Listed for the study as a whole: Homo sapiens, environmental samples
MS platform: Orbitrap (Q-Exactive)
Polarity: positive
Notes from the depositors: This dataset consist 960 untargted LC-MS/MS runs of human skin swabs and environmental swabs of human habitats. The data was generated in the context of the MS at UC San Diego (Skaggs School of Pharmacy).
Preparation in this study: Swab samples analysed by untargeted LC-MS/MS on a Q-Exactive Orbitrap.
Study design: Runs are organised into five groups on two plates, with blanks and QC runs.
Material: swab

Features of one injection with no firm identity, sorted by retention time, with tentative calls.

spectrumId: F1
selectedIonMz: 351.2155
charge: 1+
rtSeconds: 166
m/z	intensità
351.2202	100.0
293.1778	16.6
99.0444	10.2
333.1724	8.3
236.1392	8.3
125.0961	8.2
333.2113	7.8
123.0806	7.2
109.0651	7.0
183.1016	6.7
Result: Low-mass fragments fit 109.0651 C7H9O+, 99.0444 C5H7O2+.

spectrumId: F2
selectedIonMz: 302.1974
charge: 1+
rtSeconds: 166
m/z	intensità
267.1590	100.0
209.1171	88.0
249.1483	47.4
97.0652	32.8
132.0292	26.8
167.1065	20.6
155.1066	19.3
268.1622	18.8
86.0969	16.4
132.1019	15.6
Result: Tentative composition C15H28NO5+. A better scan would help confirm this.
Peak assignments: 97.0652 C6H9O+; 155.1066 C9H15O2+; 167.1065 C10H15O2+; 209.1171 C12H17O3+; 249.1483 C15H21O3+; 267.1590 C15H23O4+

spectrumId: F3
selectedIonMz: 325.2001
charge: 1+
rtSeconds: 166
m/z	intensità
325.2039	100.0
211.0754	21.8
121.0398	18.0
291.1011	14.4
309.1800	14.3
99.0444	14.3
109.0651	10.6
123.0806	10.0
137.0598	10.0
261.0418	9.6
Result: Low-mass fragments fit 109.0651 C7H9O+, 99.0444 C5H7O2+.

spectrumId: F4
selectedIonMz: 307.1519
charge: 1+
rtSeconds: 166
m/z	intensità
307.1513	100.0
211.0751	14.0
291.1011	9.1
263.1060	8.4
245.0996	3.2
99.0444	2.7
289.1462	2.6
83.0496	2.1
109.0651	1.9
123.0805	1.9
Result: Ion formula C15H24NaO5+; adduct and structure open. A better scan would help confirm this.

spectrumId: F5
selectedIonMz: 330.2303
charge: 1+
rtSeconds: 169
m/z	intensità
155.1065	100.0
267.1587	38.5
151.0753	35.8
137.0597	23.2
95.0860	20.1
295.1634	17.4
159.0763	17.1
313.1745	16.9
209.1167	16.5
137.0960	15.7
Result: Low-mass fragments fit 95.0860 C7H11+.

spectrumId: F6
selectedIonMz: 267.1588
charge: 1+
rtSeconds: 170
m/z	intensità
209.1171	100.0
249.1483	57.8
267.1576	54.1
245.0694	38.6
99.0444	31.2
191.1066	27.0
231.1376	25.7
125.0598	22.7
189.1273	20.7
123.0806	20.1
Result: Likely formula C15H22O4 ([M+H]+, ion C15H23O4+).
Peak assignments: 99.0444 C5H7O2+; 123.0806 C8H11O+; 125.0598 C7H9O2+; 189.1273 C13H17O+; 191.1066 C12H15O2+; 209.1171 C12H17O3+; 231.1376 C15H19O2+; 249.1483 C15H21O3+; 267.1576 precursor

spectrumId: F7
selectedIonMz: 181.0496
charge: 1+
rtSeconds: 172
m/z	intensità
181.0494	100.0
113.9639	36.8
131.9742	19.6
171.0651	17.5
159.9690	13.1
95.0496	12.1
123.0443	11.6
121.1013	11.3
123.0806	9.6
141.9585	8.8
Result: Ion formula C9H9O4+; adduct and structure open.

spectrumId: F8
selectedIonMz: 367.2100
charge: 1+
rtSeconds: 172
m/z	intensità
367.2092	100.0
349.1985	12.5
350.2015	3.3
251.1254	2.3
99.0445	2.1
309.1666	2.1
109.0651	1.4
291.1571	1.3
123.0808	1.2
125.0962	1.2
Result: Tentative composition C18H32NaO6+.
Peak assignments: 99.0445 C5H7O2+; 109.0651 C7H9O+; 123.0808 C8H11O+; 125.0962 C8H13O+; 251.1254 C12H20NaO4+; 291.1571 C15H24NaO4+; 309.1666 C15H26NaO5+; 349.1985 C18H30NaO5+; 367.2092 precursor

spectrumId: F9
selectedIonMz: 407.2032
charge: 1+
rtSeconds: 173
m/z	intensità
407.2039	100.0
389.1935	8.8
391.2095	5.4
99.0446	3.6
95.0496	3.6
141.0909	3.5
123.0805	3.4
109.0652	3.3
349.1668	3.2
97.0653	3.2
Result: Ion formula C20H32NaO7+; adduct and structure open. A better scan would help confirm this.

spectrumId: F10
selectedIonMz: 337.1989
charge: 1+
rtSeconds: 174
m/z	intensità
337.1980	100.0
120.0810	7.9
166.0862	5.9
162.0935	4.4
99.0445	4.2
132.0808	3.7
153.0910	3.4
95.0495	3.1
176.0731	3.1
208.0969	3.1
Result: Low-mass fragments fit 132.0808 C9H10N+, 120.0810 C8H10N+, 99.0445 C5H7O2+, 95.0495 C6H7O+. Commonly read as 120.0810 (phenylalanine immonium), though other structures fit.

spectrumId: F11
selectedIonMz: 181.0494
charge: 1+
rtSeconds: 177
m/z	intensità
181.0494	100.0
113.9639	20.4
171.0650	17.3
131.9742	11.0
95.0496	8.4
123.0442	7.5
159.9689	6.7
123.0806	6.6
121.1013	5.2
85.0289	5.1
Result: Ion formula C9H9O4+; adduct and structure open.

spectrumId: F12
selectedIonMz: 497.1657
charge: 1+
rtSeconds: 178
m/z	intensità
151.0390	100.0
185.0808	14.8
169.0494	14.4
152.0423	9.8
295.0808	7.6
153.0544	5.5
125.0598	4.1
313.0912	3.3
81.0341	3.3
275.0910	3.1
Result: [M+H]+ of C23H28O12; a weak lead is COc1cc(C(=O)OCC2OC(Oc3cc(OC)c(OC)c(OC)c3)C(O)C(O)C2O)ccc1O or something close to it.
Chance of each structure for C23H28O12 [M+H]+: COc1cc(C(=O)OCC2OC(Oc3cc(OC)c(OC)c(OC)c3)C(O)C(O)C2O)ccc1O (0.53); none of these (0.47)
Peak assignments: 125.0598 C7H9O2+; 151.0390 C8H7O3+; 153.0544 C8H9O3+; 169.0494 C8H9O4+; 185.0808 C9H13O4+; 295.0808 C14H15O7+

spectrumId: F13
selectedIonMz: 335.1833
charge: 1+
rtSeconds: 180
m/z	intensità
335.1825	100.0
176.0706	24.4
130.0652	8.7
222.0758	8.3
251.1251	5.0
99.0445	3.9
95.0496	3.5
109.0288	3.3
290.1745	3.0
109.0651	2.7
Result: Tentative composition C17H28NaO5+. A better scan would help confirm this.

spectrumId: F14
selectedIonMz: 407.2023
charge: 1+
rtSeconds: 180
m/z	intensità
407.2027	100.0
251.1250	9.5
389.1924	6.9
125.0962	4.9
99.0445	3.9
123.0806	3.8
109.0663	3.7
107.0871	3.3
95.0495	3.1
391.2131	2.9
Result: Ion formula C20H32NaO7+; adduct and structure open. A better scan would help confirm this.

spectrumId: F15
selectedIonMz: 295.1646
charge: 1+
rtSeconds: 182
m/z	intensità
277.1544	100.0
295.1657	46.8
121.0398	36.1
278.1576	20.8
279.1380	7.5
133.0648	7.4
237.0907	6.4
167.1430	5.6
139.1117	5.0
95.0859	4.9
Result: Likely metal adduct ion.

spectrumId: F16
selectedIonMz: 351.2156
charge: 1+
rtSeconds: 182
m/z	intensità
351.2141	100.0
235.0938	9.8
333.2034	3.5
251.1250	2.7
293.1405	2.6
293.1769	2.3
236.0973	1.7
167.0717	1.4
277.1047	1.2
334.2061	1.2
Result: Tentative composition C18H32NaO5+.
Peak assignments: 235.0938 C11H16NaO4+; 251.1250 C12H20NaO4+; 333.2034 C18H30NaO4+; 351.2141 precursor

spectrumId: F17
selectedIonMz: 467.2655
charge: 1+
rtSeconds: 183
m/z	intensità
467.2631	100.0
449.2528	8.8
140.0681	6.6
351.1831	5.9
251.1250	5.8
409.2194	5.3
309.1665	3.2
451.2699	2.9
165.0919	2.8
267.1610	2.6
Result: Low-mass fragments fit 165.0919 C10H13O2+.

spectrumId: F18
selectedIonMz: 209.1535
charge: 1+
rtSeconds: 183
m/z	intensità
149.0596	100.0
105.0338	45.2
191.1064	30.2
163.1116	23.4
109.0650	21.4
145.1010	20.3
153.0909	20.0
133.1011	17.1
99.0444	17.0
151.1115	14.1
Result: Likely formula C13H20O2 ([M+H]+, ion C13H21O2+).
Peak assignments: 99.0444 C5H7O2+; 105.0338 C7H5O+; 109.0650 C7H9O+; 133.1011 C10H13+; 145.1010 C11H13+; 151.1115 C10H15O+; 153.0909 C9H13O2+; 163.1116 C11H15O+

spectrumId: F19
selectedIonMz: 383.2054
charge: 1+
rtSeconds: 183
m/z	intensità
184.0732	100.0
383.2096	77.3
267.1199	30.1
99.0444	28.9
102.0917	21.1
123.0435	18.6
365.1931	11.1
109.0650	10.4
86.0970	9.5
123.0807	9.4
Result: Low-mass fragments fit 123.0807 C8H11O+, 102.0917 C5H12NO+, 99.0444 C5H7O2+, 86.0970 C5H12N+.

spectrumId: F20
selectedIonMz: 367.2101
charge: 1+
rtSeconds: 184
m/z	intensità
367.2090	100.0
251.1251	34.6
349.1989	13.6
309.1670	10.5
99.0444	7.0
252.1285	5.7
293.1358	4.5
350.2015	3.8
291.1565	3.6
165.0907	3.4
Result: Reads as magnesium adduct ion (MgC16H36O5Cl+).

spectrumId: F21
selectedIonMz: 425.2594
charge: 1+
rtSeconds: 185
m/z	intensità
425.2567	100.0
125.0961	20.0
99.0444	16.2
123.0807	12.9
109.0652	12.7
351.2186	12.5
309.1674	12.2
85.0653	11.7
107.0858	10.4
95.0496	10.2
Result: Low-mass fragments fit 123.0807 C8H11O+, 109.0652 C7H9O+, 107.0858 C8H11+, 99.0444 C5H7O2+, 95.0496 C6H7O+, 85.0653 C5H9O+.

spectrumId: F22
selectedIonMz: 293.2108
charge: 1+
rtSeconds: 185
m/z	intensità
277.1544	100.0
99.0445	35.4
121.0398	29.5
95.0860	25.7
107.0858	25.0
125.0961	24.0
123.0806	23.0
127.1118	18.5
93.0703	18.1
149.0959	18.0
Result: Ion formula C18H29O3+; adduct and structure open.
Peak assignments: 93.0703 C7H9+; 95.0860 C7H11+; 99.0445 C5H7O2+; 107.0858 C8H11+; 123.0806 C8H11O+; 125.0961 C8H13O+; 127.1118 C8H15O+; 149.0959 C10H13O+

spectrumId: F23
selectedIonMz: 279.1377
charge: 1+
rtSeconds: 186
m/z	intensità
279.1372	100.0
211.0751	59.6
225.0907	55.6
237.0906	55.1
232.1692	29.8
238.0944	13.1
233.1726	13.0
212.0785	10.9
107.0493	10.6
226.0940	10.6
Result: [M+H]+ of C19H18O2; a weak lead is Oc1ccc2cc1Oc1ccc(cc1)CCC=CC=CC2 or something close to it.
Chance of each structure for C19H18O2 [M+H]+: Oc1ccc2cc1Oc1ccc(cc1)CCC=CC=CC2 (0.41); Oc1ccc2cc1-c1cc(ccc1O)CCC=CC=CC2 (0.03); none of these (0.56)
Peak assignments: 107.0493 C7H7O+; 211.0751 C14H11O2+; 225.0907 C15H13O2+; 237.0906 C16H13O2+; 279.1372 precursor

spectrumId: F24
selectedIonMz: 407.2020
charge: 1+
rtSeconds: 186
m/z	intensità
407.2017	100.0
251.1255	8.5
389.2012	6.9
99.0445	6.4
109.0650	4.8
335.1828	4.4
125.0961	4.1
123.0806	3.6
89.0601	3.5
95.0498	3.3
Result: Likely formula C20H32O7 ([M+Na]+, ion C20H32NaO7+). A better scan would help confirm this.
Peak assignments: 89.0601 C4H9O2+; 95.0498 C6H7O+; 99.0445 C5H7O2+; 109.0650 C7H9O+; 123.0806 C8H11O+; 125.0961 C8H13O+; 251.1255 C12H20NaO4+; 335.1828 C17H28NaO5+; 407.2017 precursor

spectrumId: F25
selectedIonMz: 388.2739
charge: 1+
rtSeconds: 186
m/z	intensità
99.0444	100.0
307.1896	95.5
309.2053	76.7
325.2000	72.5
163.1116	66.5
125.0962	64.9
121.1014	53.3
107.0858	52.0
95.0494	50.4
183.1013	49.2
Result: Low-mass fragments fit 121.1014 C9H13+, 107.0858 C8H11+, 99.0444 C5H7O2+, 95.0494 C6H7O+.

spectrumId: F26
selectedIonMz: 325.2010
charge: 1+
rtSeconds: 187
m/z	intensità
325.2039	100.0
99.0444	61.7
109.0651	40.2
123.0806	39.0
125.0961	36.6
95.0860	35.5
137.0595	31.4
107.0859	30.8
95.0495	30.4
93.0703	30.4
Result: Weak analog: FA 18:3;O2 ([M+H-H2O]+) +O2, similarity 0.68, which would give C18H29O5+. Tentative formulas, best first: C18H29O5+ 0.50. Low-mass fragments fit 109.0651 C7H9O+, 107.0859 C8H11+, 99.0444 C5H7O2+, 95.0860 C7H11+, 95.0495 C6H7O+, 93.0703 C7H9+.

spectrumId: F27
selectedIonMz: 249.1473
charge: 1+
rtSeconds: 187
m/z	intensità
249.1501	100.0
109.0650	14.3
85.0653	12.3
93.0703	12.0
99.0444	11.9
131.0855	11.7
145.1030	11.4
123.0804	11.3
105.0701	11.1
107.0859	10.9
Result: Ion formula C15H21O3+; adduct and structure open. A better scan would help confirm this.
Peak assignments: 85.0653 C5H9O+; 93.0703 C7H9+; 99.0444 C5H7O2+; 105.0701 C8H9+; 107.0859 C8H11+; 109.0650 C7H9O+; 123.0804 C8H11O+; 131.0855 C10H11+; 249.1501 precursor

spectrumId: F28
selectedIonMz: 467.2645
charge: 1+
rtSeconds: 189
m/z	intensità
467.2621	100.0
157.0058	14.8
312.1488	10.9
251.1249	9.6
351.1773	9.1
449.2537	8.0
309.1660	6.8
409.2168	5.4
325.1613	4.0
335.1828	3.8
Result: Tentative composition C23H40NaO8+. A better scan would help confirm this.
Peak assignments: 251.1249 C12H20NaO4+; 309.1660 C15H26NaO5+; 325.1613 C15H26NaO6+; 335.1828 C17H28NaO5+; 351.1773 C17H28NaO6+; 449.2537 C23H38NaO7+; 467.2621 precursor

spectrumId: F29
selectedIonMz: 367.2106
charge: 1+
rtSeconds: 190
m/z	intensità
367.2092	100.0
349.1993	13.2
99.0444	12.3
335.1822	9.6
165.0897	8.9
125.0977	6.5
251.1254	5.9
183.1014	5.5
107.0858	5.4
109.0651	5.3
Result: Mass differences fit H2O to 349.1993. Low-mass fragments fit 109.0651 C7H9O+, 107.0858 C8H11+, 99.0444 C5H7O2+.

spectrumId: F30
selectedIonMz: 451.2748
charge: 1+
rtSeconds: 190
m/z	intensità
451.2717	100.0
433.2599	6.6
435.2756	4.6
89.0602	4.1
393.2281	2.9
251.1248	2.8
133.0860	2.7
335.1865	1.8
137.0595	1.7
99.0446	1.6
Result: Low-mass fragments fit 99.0446 C5H7O2+, 89.0602 C4H9O2+. Commonly read as 89.0602 (polyethylene glycol unit), though other structures fit.
